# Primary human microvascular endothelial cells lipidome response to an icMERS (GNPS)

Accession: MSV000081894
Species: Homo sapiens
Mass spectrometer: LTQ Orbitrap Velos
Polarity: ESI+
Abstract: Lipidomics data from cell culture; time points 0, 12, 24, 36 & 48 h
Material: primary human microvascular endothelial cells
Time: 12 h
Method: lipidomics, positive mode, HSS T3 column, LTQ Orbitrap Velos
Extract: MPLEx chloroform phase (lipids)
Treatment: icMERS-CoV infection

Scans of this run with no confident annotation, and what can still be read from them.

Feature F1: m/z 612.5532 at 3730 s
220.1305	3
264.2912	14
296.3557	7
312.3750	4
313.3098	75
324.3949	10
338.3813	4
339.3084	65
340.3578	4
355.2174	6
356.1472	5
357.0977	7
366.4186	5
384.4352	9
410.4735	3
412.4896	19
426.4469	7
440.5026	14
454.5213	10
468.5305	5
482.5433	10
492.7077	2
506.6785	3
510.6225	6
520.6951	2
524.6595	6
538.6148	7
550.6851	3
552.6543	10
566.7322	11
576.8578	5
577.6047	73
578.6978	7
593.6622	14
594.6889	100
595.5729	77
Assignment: Ion formula probably C37H74NO5+. Some main peaks are unassigned, so the spectrum may be mixed.

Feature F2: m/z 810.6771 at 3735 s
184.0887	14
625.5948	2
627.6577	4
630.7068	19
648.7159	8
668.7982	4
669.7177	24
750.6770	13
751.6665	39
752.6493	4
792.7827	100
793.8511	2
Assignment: Ion formula probably C48H92NO8+.

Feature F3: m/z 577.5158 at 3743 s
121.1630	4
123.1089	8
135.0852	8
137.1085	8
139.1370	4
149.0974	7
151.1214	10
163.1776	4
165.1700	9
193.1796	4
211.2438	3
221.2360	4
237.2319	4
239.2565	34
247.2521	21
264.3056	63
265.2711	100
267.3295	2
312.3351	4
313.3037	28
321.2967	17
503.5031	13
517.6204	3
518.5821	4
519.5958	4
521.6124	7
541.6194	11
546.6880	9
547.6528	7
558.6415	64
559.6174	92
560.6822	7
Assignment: Ion formula C37H69O4+; adduct and structure open. This scan alone may not settle the call.

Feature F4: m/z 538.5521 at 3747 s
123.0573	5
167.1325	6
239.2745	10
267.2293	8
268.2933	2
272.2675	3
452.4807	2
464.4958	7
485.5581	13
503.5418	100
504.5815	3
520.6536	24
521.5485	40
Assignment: Ion formula probably C35H72NO2+.

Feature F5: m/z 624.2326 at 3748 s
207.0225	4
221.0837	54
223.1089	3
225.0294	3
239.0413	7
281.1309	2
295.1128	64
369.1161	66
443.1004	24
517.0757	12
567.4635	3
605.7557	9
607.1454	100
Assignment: Likely siloxane background ion. This scan alone may not settle the call.

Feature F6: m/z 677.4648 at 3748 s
383.1389	4	C22H24O4P+
439.2010	14	C26H32O4P+
509.2788	22	C31H42O4P+
565.3414	100	C35H50O4P+
621.4035	19	C39H58O4P+ (C4H8 lost)
Assignment: Ion formula probably C43H66O4P+.

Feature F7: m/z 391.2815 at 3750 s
71.0986	14
113.0599	31	C6H9O2+
149.0374	100
166.9867	18
261.0159	16
279.1195	83
373.2777	6
Assignment: C24H39O4+; most likely C24H38O4 as [M+H]+. No structure assigned.

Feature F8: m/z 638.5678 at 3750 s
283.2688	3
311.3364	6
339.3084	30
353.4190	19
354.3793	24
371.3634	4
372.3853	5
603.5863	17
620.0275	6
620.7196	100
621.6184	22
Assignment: Ion formula probably C39H76NO5+. This scan alone may not settle the call. Some main peaks are unassigned, so the spectrum may be mixed.

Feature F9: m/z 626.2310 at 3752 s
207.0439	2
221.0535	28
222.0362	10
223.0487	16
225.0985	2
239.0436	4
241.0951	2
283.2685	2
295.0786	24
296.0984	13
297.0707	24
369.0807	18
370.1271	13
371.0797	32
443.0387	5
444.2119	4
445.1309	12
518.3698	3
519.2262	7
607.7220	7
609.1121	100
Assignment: Likely siloxane background ion. This scan alone may not settle the call.

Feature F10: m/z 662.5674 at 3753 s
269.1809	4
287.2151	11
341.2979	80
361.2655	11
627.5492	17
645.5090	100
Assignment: Ion formula probably C41H76NO5+. Some main peaks are unassigned, so the spectrum may be mixed.

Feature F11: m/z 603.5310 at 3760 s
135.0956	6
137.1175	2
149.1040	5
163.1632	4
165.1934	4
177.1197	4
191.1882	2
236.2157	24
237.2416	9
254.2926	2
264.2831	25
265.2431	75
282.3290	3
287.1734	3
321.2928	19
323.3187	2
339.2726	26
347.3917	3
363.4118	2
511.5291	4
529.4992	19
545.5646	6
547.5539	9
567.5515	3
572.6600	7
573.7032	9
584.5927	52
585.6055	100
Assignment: Ion formula probably C39H71O4+. This scan alone may not settle the call.

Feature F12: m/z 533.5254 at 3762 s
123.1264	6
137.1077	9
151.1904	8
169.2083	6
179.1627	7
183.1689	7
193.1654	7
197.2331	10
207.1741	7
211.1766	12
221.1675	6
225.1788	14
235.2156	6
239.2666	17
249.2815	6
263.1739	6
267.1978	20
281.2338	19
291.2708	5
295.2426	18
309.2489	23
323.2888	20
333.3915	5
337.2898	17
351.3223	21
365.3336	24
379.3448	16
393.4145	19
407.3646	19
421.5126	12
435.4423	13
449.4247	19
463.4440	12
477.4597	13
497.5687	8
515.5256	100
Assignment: Ion formula C36H69O2+; adduct and structure open. This scan alone may not settle the call. Some main peaks are unassigned, so the spectrum may be mixed.

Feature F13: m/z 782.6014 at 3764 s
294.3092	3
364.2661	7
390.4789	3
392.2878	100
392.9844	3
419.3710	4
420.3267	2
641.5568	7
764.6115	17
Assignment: Ion formula probably C45H85NO7P+. This scan alone may not settle the call. Some main peaks are unassigned, so the spectrum may be mixed.

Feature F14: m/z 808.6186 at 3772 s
184.0278	4
292.2555	4
294.3203	2
363.3055	9
364.3389	5
388.3060	2
390.2634	100	C23H36NO4+
391.3284	29
392.2928	54	C27H38NO+
417.3613	25
418.2964	96
419.3325	40
420.3123	6
421.3189	7
422.2888	3
446.3568	45
447.3048	2
470.3102	7
472.3707	4
496.3541	7	C28H51NO4P+
498.3650	2
542.3132	3
667.6203	48
749.6417	3
764.6118	3
789.6929	2
790.6648	47
Assignment: Ion formula C47H87NO7P+; adduct and structure open. Class: Glycerophospholipids. This scan alone may not settle the call.

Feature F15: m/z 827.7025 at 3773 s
184.0622	100	C11H8N2O+•
185.0231	14
643.5850	3
686.8493	2
687.6694	13
785.7001	3
810.7767	26
Assignment: Likely the lipid HexCer 42:2;O2 (C48H91NO8, [M+NH4]+). This scan alone may not settle the call.
